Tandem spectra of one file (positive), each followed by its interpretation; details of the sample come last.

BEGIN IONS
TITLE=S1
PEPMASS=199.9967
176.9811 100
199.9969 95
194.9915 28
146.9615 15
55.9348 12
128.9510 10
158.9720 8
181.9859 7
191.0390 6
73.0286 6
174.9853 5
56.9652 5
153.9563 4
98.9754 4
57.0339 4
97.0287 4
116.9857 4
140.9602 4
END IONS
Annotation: Reads as inorganic or metal-containing ion. (p = 0.80). RT = 1.3 min

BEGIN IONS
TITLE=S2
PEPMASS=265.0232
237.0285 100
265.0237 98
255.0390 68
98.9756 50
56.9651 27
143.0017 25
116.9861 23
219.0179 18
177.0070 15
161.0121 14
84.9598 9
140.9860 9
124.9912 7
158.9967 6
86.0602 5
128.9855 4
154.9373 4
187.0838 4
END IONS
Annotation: Likely calcium adduct ion: CaC7H13O8+. (p = 0.94). RT = 1.3 min

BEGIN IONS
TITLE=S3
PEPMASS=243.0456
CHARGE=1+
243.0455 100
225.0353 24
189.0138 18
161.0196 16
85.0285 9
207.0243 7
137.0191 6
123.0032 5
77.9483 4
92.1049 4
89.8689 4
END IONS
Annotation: Precursor loses H2O to 225.0353, 2 H2O to 207.0243, 3 H2O to 189.0138. Small ions: 85.0285 C4H5O2+. RT = 1.3 min

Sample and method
Source: Camellia sinensis
Mass spectrometer: Thermo Q-Exactive Focus
Material: dark tea leaves
Treatment: Qingzhuan brick tea
Time: 5 years storage
Factory: Hubei Yangloudong Tea Industry Co. Ltd
Project: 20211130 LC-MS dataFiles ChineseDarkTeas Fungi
Keywords: Chinese dark teas, fungi
